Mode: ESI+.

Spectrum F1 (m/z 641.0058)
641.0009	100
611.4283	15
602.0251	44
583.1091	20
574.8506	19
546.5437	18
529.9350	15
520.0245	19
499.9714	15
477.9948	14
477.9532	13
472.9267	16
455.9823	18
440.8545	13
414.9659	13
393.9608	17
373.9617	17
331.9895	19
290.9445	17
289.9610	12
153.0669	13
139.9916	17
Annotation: Likely inorganic or metal-containing ion. Observed at 0.9 min.

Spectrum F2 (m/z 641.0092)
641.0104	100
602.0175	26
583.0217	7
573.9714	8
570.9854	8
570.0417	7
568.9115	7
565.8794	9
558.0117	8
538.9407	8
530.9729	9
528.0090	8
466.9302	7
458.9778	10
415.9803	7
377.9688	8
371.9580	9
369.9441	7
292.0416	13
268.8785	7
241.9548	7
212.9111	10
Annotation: Likely inorganic or metal-containing ion. Observed at 1.9 min.

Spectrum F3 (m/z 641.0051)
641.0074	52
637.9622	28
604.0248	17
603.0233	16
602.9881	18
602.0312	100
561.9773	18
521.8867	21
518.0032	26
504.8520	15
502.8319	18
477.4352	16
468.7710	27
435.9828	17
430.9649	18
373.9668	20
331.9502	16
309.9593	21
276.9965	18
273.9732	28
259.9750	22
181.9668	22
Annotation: Likely inorganic or metal-containing ion. Observed at 1.4 min.

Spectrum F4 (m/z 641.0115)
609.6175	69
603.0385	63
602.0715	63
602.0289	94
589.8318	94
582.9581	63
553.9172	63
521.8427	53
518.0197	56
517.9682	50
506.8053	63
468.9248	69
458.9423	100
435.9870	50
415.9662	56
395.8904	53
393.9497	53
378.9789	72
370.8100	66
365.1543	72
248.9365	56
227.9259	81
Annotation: Likely inorganic or metal-containing ion. Observed at 0.8 min.

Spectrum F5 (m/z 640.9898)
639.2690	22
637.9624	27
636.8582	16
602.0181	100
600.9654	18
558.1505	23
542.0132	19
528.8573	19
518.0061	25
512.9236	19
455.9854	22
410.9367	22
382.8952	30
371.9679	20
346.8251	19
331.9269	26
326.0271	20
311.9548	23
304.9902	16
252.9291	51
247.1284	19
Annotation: Likely inorganic or metal-containing ion. Observed at 1.7 min.

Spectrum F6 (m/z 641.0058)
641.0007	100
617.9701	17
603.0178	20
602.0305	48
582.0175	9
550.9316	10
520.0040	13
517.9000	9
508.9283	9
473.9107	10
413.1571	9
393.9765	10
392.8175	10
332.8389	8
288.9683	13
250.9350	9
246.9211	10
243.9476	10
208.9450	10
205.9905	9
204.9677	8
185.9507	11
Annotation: Likely inorganic or metal-containing ion. Observed at 2.1 min.

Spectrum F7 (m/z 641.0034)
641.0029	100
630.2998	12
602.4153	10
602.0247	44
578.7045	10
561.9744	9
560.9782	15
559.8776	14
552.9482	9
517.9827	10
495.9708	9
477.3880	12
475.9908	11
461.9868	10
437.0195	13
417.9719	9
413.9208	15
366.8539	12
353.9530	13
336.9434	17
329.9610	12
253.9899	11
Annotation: Likely inorganic or metal-containing ion. Observed at 1.0 min.

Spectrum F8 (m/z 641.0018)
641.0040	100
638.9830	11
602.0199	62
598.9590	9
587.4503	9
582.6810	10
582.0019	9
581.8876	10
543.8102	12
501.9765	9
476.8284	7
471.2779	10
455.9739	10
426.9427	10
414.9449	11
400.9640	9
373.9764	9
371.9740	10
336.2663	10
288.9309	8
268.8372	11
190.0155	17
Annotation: Likely inorganic or metal-containing ion. Observed at 2.1 min.

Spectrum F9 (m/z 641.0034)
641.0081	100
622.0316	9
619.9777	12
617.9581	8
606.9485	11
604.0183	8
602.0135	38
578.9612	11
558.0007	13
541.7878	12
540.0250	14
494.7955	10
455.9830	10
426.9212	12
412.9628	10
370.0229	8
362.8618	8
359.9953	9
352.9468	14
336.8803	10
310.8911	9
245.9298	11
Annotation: Likely inorganic or metal-containing ion. Observed at 2.2 min.

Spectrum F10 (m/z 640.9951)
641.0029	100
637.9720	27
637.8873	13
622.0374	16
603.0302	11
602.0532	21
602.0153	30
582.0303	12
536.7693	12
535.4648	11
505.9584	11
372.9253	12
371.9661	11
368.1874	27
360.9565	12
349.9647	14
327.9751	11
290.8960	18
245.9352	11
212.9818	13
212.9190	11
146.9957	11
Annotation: Likely inorganic or metal-containing ion. Observed at 1.6 min.

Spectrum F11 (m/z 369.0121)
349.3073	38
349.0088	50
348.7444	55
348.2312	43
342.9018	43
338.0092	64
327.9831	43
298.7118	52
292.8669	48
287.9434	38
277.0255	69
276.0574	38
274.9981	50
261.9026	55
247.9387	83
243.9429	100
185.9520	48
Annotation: Likely inorganic or metal-containing ion. Observed at 2.2 min.

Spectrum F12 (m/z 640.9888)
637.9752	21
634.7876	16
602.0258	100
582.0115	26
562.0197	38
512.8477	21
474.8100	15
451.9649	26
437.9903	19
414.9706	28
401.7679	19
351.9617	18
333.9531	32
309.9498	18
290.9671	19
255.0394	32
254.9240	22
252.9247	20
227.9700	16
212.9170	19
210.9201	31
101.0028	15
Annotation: Likely inorganic or metal-containing ion. Observed at 1.3 min.

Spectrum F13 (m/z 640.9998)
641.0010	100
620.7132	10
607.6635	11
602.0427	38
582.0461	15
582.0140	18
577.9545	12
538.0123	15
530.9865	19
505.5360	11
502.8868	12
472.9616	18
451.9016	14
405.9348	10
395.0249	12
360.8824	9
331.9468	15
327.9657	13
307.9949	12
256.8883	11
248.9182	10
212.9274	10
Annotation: Likely inorganic or metal-containing ion. Observed at 2.5 min.

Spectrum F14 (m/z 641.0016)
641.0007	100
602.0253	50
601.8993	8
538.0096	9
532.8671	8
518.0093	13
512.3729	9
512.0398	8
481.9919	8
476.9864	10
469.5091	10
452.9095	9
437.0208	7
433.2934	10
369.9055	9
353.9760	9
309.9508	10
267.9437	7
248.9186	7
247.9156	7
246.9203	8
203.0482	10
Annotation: Likely inorganic or metal-containing ion. Observed at 1.8 min.

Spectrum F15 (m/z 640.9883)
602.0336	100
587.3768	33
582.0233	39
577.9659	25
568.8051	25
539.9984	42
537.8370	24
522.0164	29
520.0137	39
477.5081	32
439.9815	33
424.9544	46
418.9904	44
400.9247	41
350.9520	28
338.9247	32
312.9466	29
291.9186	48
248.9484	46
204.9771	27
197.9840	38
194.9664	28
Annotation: Likely inorganic or metal-containing ion. Observed at 1.0 min.

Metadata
Sample: a blank or control run
